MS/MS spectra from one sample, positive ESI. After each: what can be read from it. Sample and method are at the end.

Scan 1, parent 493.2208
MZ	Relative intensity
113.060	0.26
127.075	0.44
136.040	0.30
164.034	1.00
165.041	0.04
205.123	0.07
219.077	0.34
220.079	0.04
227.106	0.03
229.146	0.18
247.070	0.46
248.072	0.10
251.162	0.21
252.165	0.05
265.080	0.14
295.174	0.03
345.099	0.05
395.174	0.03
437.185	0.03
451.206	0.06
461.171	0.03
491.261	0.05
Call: Likely formula C24H32N2O9 ([M+H]+, ion C24H33N2O9+). Retention time: 8.9 min.
Chance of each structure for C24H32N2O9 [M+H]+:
  CC=C(NC(=O)c1cccc(NC=O)c1O)C(=O)OC(C)C(OC(=O)C(C)CC)C(CC)C(=O)O 0.21
  Antimycin A5b, CCC1C(=O)OC(C)C(NC(=O)c2cccc(NC=O)c2O)C(=O)OC(C)C1OC(=O)CC(C)C 0.04
  other 0.75

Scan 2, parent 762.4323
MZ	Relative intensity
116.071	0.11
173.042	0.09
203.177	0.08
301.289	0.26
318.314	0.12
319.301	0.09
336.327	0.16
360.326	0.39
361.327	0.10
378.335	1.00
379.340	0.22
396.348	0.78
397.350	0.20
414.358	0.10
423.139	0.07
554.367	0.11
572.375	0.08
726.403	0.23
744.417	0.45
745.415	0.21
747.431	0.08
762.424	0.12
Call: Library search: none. No formula scored well. Neutral losses: H2O to 744.417. Fragments with one fitting formula: 116.071 C5H10NO2+. Retention time: 8.9 min.

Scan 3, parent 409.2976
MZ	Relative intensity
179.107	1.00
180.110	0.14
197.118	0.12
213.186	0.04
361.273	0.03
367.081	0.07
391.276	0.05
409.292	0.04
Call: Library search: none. Formula candidates: C24H41O5+ (score 0.62, explains 48%). Top candidate: [M+H]+ of C24H40O5. Retention time: 9.0 min.

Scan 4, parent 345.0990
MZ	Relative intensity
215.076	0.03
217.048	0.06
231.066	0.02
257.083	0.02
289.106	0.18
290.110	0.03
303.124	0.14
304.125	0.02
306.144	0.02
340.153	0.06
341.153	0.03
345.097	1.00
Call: Best ion formula, uncertain: C18H17O7+. A better scan would help confirm this. Retention time: 9.1 min.

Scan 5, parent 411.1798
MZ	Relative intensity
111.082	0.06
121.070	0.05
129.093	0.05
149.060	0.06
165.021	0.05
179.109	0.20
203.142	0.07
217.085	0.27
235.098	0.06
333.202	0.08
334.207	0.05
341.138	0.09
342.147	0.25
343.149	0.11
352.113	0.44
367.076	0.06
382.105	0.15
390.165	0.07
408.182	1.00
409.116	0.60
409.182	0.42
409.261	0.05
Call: Best ion formula, uncertain: C22H28NaO6+. A better scan would help confirm this. Some main peaks are unassigned, so the spectrum may be mixed. Retention time: 9.2 min.

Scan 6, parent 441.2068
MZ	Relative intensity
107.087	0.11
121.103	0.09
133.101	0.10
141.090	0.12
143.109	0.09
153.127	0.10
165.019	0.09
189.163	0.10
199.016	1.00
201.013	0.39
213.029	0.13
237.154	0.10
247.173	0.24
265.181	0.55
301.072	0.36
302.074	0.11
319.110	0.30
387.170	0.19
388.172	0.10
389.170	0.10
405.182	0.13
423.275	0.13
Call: Likely formula C23H33ClO6 ([M+H]+, ion C23H34ClO6+). Retention time: 9.2 min.

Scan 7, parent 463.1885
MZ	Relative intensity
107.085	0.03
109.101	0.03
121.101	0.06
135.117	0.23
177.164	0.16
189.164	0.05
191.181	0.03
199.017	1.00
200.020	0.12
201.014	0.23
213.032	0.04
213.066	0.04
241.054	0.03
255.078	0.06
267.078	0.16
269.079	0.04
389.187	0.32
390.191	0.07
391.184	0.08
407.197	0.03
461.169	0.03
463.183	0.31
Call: Likely formula C23H33ClO6 ([M+Na]+, ion C23H33ClNaO6+). This ion alone may not settle the call. Retention time: 9.2 min.

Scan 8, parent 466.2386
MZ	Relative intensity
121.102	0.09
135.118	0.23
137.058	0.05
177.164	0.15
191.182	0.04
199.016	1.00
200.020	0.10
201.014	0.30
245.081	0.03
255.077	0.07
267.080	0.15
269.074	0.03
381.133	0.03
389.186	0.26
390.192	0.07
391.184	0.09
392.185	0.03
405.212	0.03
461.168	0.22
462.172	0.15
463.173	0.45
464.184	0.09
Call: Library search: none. No formula scored well. Fragments with one fitting formula: 135.118 C10H15+, 121.102 C9H13+. Retention time: 9.2 min.

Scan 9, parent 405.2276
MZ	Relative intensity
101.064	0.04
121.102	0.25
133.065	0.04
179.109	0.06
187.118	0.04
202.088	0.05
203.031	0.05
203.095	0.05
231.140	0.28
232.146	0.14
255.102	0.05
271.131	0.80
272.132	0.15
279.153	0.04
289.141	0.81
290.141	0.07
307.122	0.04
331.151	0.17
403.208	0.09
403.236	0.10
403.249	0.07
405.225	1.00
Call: Tentatively CCCCCC(=O)OC1C=C2COC(O)C2(O)C2(C)C(O)CCC(C)(C)C12 (C21H34O6, [M+Na]+). Retention time: 9.3 min.
Chance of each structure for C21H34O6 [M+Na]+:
  CCCCCC(=O)OC1C=C2COC(O)C2(O)C2(C)C(O)CCC(C)(C)C12 0.52
  CCCCCC(=O)OC1C=C(CO)C(O)(C(=O)O)C2(C)CCCC(C)(C)C12 (in silico) 0.03
  other 0.45

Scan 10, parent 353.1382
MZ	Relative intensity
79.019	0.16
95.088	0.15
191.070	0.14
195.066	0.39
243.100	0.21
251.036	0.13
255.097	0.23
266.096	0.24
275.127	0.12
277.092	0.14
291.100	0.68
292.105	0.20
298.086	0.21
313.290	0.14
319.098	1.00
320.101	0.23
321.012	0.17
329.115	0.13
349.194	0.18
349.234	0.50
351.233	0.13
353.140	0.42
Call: Ion formula C19H22NaO5+; adduct and structure open. This ion alone may not settle the call. Some main peaks are unassigned, so the spectrum may be mixed. Retention time: 9.3 min.

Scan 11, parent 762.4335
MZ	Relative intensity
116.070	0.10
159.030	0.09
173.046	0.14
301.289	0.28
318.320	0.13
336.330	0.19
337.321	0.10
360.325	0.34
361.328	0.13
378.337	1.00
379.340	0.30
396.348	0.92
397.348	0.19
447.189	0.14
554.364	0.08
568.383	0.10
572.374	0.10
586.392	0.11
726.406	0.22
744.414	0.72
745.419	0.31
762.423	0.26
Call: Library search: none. No formula scored well. Neutral losses: 2 H2O to 726.406. Fragments with one fitting formula: 116.070 C5H10NO2+. Retention time: 9.3 min.

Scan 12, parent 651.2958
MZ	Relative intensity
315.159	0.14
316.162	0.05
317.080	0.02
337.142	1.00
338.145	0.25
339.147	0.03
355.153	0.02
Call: Tentatively C=CC(C)(C)c1cc2cc3c(cc2oc1=O)OC(C(C)(C)O)C3 (C19H22O4, [2M+Na]+). This ion alone may not settle the call. Retention time: 9.3 min.

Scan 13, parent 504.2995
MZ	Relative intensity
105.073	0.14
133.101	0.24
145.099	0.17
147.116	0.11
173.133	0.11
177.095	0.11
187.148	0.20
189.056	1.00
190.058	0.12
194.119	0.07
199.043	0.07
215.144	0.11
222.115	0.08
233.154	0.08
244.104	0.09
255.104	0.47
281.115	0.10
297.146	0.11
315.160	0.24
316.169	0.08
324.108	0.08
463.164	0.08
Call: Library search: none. No formula scored well. Fragments with one fitting formula: 173.133 C13H17+, 133.101 C10H13+. Retention time: 9.3 min.

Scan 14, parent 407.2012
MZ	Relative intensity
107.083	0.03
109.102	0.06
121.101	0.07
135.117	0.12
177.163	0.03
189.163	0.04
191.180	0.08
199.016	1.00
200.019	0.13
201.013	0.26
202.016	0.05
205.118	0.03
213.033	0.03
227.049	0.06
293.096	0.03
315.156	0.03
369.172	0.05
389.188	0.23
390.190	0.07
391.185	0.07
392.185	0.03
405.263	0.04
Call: Likely formula C23H31ClO4 ([M+H]+, ion C23H32ClO4+). A better scan would help confirm this. Retention time: 9.3 min.
Chance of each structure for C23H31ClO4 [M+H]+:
  C=C1CCC(O)C(C)(C)C1CCC(C)=CCc1c(O)c(Cl)c(C)c(C=O)c1O 0.06
  Ilicicolin C, CC(=CCc1c(O)c(Cl)c(C)c(C=O)c1O)CCC1(C)C(C)CCC(=O)C1C 0.05
  other 0.89

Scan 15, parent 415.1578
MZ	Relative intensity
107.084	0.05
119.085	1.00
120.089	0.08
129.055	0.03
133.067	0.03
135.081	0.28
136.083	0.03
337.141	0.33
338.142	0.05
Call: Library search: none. No formula scored well. Fragments with one fitting formula: 135.081 C9H11O+, 119.085 C9H11+. Retention time: 9.4 min.

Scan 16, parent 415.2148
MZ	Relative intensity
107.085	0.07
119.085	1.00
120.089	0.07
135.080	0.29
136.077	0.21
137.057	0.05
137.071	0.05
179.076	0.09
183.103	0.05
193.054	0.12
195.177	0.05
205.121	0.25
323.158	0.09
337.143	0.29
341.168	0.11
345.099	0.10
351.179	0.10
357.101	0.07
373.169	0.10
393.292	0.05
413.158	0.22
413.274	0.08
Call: Likely formula C24H30O6 ([M+H]+, ion C24H31O6+). Retention time: 9.4 min.

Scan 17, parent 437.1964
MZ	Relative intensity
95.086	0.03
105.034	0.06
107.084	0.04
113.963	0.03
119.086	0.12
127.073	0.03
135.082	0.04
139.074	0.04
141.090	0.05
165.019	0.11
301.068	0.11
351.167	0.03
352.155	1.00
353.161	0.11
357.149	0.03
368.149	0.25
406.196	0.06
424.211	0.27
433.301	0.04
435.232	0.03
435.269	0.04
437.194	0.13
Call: Ion formula C24H30NaO6+; adduct and structure open. This ion alone may not settle the call. Some main peaks are unassigned, so the spectrum may be mixed. Retention time: 9.4 min.

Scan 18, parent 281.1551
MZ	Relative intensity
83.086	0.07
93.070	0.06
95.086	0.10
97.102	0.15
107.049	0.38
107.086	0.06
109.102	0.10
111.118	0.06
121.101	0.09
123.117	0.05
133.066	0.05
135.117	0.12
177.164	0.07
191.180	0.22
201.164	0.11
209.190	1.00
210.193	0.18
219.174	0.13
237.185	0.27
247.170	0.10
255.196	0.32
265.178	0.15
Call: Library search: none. No formula scored well. Fragments with one fitting formula: 135.117 C10H15+, 121.101 C9H13+, 109.102 C8H13+, 97.102 C7H13+, 95.086 C7H11+. Retention time: 9.4 min.

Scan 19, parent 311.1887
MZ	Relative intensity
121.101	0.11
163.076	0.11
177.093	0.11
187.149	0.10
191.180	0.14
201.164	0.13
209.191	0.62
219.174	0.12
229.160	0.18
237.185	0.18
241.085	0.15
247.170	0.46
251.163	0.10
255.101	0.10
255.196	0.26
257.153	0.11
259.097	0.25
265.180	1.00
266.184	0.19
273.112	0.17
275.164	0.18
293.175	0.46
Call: [M+H-H2O]+ of C17H28O6; a weak lead is CCCCCCCCCCC(C(=O)O)C1(C(=O)O)CCC(=O)O1 or something close to it. Retention time: 9.4 min.
Chance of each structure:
  CCCCCCCCCCC(C(=O)O)C1(C(=O)O)CCC(=O)O1 as [M+H-H2O]+ 0.33
  5-(2,5-dioxofuran-3-yl)-4-methyldodecanoic acid, CCCCCCCC(C1=CC(=O)OC1=O)C(C)CCC(=O)O as [M+H]+ 0.04
  other 0.63

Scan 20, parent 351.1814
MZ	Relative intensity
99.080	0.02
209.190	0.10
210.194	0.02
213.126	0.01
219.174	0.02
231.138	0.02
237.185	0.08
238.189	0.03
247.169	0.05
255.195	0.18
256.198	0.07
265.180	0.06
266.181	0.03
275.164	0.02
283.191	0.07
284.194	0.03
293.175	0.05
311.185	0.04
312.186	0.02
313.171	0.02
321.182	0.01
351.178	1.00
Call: [M+Na]+ of C17H28O6; a weak lead is CCCCCCCCCCC(C(=O)O)C1(C(=O)O)CCC(=O)O1 or something close to it. This ion alone may not settle the call. Retention time: 9.4 min.

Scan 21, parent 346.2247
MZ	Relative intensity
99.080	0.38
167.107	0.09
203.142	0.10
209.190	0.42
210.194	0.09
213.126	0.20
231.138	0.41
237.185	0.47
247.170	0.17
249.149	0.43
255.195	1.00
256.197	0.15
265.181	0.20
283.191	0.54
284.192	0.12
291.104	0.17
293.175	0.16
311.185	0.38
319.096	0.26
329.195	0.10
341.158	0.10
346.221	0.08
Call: [M+NH4]+ of C17H28O6; a weak lead is CCCCCCCCCCC(C(=O)O)C1(C(=O)O)CCC(=O)O1 or something close to it. Retention time: 9.4 min.
Chance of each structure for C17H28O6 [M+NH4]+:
  CCCCCCCCCCC(C(=O)O)C1(C(=O)O)CCC(=O)O1 0.66
  2-hexyl-4,12-dioxo-1,3-dioxacyclododecane-2-carboxylic acid, CCCCCCC1(C(=O)O)OC(=O)CCCCCCCC(=O)O1 0.04
  other 0.30

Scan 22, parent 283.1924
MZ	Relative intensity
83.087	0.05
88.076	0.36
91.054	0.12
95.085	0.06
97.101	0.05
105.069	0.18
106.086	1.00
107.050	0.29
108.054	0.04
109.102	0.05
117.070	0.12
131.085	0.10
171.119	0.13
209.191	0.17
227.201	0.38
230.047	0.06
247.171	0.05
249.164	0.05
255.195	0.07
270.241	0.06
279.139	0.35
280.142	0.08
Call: Ion formula C16H27O4+; adduct and structure open. A better scan would help confirm this. Some main peaks are unassigned, so the spectrum may be mixed. Retention time: 9.5 min.

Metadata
Acquired on: Maxis II HD Bruker q-TOF
Material: NIH natural products library plate 15
Method: filtering window 10 Da
Data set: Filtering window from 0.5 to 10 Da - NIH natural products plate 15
